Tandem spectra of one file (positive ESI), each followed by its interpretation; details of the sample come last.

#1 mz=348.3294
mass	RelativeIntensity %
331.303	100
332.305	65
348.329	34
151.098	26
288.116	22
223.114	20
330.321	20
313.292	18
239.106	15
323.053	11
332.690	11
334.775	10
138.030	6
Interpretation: Precursor loses NH3 to 331.303, H2O to 330.321, H2O + NH3 to 313.292. Ranked ion formulas (unconfirmed): C23H42NO+ (score 0.81, explains 48%). Top candidate: [M+H]+ of C23H41NO. Under C23H42NO+: assigned ions: 331.303 C23H39O+, 313.292 C23H37+. tR 486 s.

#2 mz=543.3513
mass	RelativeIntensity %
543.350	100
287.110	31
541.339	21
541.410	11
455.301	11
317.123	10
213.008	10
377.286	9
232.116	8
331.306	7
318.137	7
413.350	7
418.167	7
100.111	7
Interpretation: Small ions: 100.111 C6H14N+. tR 486 s.

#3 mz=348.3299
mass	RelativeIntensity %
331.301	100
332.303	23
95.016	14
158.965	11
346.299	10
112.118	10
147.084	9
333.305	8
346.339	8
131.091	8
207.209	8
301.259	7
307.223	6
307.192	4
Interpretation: Precursor loses NH3 to 331.301. Ranked ion formulas (unconfirmed): C23H42NO+ (score 0.41, explains 29%). tR 489 s.

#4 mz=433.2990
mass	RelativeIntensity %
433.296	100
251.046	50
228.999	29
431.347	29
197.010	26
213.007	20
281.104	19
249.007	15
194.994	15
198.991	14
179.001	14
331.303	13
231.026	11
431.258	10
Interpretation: Unassigned. tR 490 s.

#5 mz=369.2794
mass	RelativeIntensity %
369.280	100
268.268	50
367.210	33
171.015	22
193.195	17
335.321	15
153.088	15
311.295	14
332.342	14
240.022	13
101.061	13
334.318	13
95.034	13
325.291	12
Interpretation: Precursor loses CO2 to 325.291. Small ions: 95.034 C3H3N4+. tR 492 s.

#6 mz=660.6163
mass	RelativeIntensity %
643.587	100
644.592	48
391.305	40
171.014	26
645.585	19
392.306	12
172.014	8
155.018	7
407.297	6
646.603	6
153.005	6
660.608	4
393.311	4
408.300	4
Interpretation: Precursor loses NH3 to 643.587. Ranked ion formulas (unconfirmed): C39H82NO6+ (score 0.61, explains 69%). Top candidate: [M+NH4]+ of C39H78O6. Under C39H82NO6+: fragments: 646.603 C38H80NO6+, 643.587 C39H79O6+, 391.305 C21H43O6+. tR 497 s.

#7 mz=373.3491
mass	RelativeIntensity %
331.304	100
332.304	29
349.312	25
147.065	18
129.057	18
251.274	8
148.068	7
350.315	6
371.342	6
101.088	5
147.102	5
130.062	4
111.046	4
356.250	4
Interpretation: Precursor loses C3H6 to 331.304. Ranked ion formulas (unconfirmed): C26H45O+ (score 0.26, explains 33%). tR 499 s.

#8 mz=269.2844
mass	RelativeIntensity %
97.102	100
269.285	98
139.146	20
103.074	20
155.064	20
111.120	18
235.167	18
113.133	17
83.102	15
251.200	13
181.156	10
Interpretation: Tentatively the lipid FOH 18:1 (C18H36O, [M+H]+). tR 500 s.

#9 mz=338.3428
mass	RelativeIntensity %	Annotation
338.341	100	precursor
321.317	15	C22H41O+
303.307	6	C22H39+
97.102	4	C7H13+
322.318	4
111.120	3
83.085	3	C6H11+
163.148	3	C12H19+
140.156	3
254.242	2
170.156	2
99.120	2
142.122	2	C8H16NO+
226.215	2	C14H28NO+
Interpretation: Likely the lipid FA 22:1 amide (C22H43NO, [M+H]+). Estimated probability 0.74. tR 502 s.

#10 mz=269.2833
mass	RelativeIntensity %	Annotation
269.284	100	precursor
97.101	39	C7H13+
153.163	23	C11H21+
125.130	18
81.071	17	C6H9+
183.172	16
99.117	16	C7H15+
97.868	16
195.136	12
105.067	11
85.102	9	C6H13+
251.159	9
111.115	3
158.990	2
Interpretation: Tentatively the lipid FOH 18:1 (C18H36O, [M+H]+). Estimated probability 0.61. tR 502 s.

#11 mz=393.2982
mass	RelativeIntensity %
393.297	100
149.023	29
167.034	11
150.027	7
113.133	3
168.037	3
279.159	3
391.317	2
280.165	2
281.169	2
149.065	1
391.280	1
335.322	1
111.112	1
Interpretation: C22H42NaO4+; most likely C22H42O4 as [M+Na]+. No structure assigned. tR 503 s.

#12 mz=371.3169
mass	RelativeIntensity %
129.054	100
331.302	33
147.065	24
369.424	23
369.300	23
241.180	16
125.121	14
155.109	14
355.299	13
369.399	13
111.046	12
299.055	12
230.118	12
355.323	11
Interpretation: Tentative composition C22H43O4+. tR 503 s.

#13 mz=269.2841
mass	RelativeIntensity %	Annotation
269.283	100	precursor
111.117	51	C8H15+
97.102	49	C7H13+
83.086	36	C6H11+
151.152	21
90.062	20
126.136	18
249.984	14
245.973	13
125.125	11
139.146	5	C10H19+
Interpretation: Tentatively the lipid FOH 18:1 (C18H36O, [M+H]+). Estimated probability 0.65. tR 503 s.

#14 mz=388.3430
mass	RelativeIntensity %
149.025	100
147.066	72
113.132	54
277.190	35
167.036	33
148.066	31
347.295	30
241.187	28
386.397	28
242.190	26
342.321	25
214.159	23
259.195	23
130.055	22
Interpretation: Ion formula C22H46NO4+; adduct and structure open. A better scan would help confirm this. tR 504 s.

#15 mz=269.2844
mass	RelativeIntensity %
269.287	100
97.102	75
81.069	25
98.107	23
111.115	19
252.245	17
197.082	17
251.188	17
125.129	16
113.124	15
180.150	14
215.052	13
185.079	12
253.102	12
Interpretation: Tentatively the lipid FOH 18:1 (C18H36O, [M+H]+). tR 504 s.

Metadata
MS platform: maXis
Study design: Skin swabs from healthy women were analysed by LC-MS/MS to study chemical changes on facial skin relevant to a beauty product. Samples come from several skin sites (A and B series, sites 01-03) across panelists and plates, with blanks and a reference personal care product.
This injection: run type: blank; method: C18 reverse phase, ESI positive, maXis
Study: Shiseido skin samples
